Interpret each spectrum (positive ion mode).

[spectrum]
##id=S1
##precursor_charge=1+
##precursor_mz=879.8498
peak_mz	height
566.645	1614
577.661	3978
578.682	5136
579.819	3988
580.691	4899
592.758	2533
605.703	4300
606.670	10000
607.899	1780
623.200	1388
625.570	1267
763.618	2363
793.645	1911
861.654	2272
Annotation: Tentative composition C55H111N2O5+. This ion alone may not settle the call. Observed at 30.5 min.

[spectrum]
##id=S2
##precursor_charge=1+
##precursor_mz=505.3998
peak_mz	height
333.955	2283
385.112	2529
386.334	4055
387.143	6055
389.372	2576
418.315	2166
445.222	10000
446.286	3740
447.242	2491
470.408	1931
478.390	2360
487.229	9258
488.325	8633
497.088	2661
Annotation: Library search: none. No formula scored well. Precursor loses HCN to 478.390. Observed at 33.1 min.

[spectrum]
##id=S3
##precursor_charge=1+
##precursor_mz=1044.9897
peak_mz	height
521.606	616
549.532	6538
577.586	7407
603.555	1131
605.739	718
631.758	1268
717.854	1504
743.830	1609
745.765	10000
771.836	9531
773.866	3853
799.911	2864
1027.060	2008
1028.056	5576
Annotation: Tentative composition C67H130NO6+. Observed at 33.6 min.

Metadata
Organism or sample type: Homo sapiens
Mass spectrometer: LTQ Orbitrap Velos
Study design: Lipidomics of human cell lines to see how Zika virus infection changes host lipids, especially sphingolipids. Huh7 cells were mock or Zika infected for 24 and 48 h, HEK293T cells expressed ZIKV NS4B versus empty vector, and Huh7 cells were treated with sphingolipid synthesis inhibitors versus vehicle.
This injection: strain: HEK293T cell line; method: positive ion mode lipidomics, LC-MS/MS; genotype: empty vector control; material: cultured cells (lipid extract)
Dataset: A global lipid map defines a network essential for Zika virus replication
